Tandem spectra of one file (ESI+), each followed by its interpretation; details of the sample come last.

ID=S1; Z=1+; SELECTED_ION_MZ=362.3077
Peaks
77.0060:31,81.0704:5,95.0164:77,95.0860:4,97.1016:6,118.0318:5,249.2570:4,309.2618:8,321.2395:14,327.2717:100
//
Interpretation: Mass differences fit H2O + NH3 to 327.2717. By mass alone: 97.1016 C7H13+, 81.0704 C6H9+. Retention 472 s.

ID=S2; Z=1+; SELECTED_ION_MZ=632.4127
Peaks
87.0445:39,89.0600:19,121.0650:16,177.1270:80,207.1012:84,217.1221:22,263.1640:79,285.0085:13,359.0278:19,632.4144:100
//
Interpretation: Tentative composition C36H58NO8+. Retention 486 s.
Possible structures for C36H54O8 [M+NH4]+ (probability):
- Cc1cc(CCC(=O)OCCOCCCCOCCOC(=O)CCc2cc(C)c(O)c(C(C)(C)C)c2)cc(C(C)(C)C)c1O (in silico): 16%
- something else: 84%
Fragment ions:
- 632.4144 = precursor
- 263.1640 = C16H23O3+
- 217.1221 = C14H17O2+
- 207.1012 = C12H15O3+
- 177.1270 = C12H17O+
- 121.0650 = C8H9O+
- 87.0445 = C4H7O2+

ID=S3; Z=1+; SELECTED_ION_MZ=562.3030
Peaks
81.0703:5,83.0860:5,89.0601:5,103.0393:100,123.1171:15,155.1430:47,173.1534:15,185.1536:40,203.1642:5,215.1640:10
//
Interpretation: By mass alone: 123.1171 C9H15+, 103.0393 C4H7O3+. Ranked ion formulas (unconfirmed): C27H48NO9S+ 0.11. Retention 481 s.

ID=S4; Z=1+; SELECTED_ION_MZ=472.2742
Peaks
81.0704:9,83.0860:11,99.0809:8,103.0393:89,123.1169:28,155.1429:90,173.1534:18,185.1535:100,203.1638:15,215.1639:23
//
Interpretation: C20H42NO11+; most likely C20H38O11 as [M+NH4]+. No structure assigned. Retention 478 s.
Fragment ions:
- 215.1639 = C12H23O3+
- 203.1638 = C11H23O3+
- 185.1535 = C11H21O2+
- 173.1534 = C10H21O2+
- 155.1429 = C10H19O+
- 123.1169 = C9H15+
- 103.0393 = C4H7O3+
- 99.0809 = C6H11O+
- 83.0860 = C6H11+
- 81.0704 = C6H9+

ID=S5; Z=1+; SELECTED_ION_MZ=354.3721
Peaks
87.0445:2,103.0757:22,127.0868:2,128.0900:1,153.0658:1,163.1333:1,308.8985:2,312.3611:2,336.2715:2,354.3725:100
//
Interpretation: By mass alone: 127.0868 C6H11N2O+, 103.0757 C5H11O2+, 87.0445 C4H7O2+. Retention 472 s.

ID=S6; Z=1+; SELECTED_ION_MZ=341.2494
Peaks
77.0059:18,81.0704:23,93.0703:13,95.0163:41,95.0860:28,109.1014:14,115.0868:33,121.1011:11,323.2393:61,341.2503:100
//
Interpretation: Mass differences fit H2O to 323.2393. By mass alone: 121.1011 C9H13+, 115.0868 C5H11N2O+, 109.1014 C8H13+, 95.0860 C7H11+, 93.0703 C7H9+, 81.0704 C6H9+. Retention 465 s.

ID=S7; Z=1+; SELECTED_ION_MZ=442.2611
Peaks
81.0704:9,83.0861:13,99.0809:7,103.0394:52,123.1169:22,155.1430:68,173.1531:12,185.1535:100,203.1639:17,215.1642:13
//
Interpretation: By mass alone: 123.1169 C9H15+, 103.0394 C4H7O3+, 99.0809 C6H11O+, 83.0861 C6H11+, 81.0704 C6H9+. Ranked ion formulas (unconfirmed): C23H40NO5S+ 0.46. Retention 476 s.

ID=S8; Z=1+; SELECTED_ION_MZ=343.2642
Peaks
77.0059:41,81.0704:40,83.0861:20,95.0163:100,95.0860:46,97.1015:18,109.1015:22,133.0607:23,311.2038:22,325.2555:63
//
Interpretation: C20H39O2S+; most likely C20H38O2S as [M+H]+. No structure assigned. Retention 467 s.
Possible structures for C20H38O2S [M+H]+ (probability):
- CCCCCC=CCC=CCCCCCCCCS(=O)CCO (in silico): 18%
- something else: 82%
Fragment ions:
- 325.2555 = C20H37OS+ loss of H2O
- 109.1015 = C8H13+
- 97.1015 = C7H13+
- 95.0860 = C7H11+
- 95.0163 = C2H7O2S+
- 83.0861 = C6H11+
- 81.0704 = C6H9+
- 77.0059 = C2H5OS+

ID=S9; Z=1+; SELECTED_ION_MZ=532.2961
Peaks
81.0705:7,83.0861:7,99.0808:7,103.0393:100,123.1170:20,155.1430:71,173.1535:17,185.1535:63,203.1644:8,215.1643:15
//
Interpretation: Tentative composition C22H46NO13+. This spectrum alone may not be enough to confirm it. Retention 480 s.
Possible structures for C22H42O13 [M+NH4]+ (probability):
- O=C(O)CCC(=O)OCCOCCOCCOCCOCCOCCOCCOCCOCCO (in silico): 7%
- O=C(O)CCOCCOCCOCCOCCOCCOCCOCCOCCOCCC(=O)O: 5%
- something else: 88%
Fragment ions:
- 215.1643 = C12H23O3+
- 203.1644 = C11H23O3+
- 185.1535 = C11H21O2+
- 173.1535 = C10H21O2+
- 155.1430 = C10H19O+
- 123.1170 = C9H15+
- 103.0393 = C4H7O3+
- 99.0808 = C6H11O+
- 83.0861 = C6H11+
- 81.0705 = C6H9+

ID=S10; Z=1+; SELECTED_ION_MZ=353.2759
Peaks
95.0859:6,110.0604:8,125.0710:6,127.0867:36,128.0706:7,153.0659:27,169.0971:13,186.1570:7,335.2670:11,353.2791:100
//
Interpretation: Mass differences fit H2O to 335.2670. By mass alone: 127.0867 C6H11N2O+, 125.0710 C6H9N2O+, 110.0604 C6H8NO+, 95.0859 C7H11+. Retention 473 s.

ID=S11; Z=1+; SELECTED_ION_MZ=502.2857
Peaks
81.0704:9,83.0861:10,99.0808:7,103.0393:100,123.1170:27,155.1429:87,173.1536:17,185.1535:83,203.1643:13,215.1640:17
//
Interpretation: C21H44NO12+; most likely C21H40O12 as [M+NH4]+. No structure assigned. Retention 479 s.
Fragment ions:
- 215.1640 = C12H23O3+
- 203.1643 = C11H23O3+
- 185.1535 = C11H21O2+
- 173.1536 = C10H21O2+
- 155.1429 = C10H19O+
- 123.1170 = C9H15+
- 103.0393 = C4H7O3+
- 99.0808 = C6H11O+
- 83.0861 = C6H11+
- 81.0704 = C6H9+

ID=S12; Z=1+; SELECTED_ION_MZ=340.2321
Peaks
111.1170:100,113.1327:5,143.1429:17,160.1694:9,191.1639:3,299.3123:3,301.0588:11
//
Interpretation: Ranked ion formulas (unconfirmed): C15H34NO7+ 0.66. Under C15H34NO7+: assigned ions: 160.1694 C9H22NO+, 143.1429 C9H19O+, 113.1327 C8H17+, 111.1170 C8H15+. Retention 486 s.

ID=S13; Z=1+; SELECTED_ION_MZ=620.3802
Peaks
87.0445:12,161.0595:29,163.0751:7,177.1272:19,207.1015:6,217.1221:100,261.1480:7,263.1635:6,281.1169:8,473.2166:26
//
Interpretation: C34H54NO9+; most likely C34H50O9 as [M+NH4]+. No structure assigned. Retention 483 s.
Fragment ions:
- 281.1169 = C18H17O3+
- 261.1480 = C16H21O3+
- 217.1221 = C14H17O2+
- 207.1015 = C12H15O3+
- 177.1272 = C12H17O+
- 163.0751 = C10H11O2+
- 161.0595 = C10H9O2+
- 87.0445 = C4H7O2+

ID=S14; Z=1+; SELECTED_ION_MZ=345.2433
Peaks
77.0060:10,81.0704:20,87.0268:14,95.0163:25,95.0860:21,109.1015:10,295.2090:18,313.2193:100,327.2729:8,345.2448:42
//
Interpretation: Mass differences fit CH4O to 313.2193. By mass alone: 109.1015 C8H13+, 95.0860 C7H11+, 81.0704 C6H9+. Retention 477 s.

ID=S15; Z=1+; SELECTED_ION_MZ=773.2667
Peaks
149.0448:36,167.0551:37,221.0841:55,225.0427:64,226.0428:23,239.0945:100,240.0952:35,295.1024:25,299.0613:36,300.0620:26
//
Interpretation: Likely siloxane background ion. Retention 488 s.

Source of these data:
Acquired on: Q Exactive
Sample metadata: run type: blank
Dataset: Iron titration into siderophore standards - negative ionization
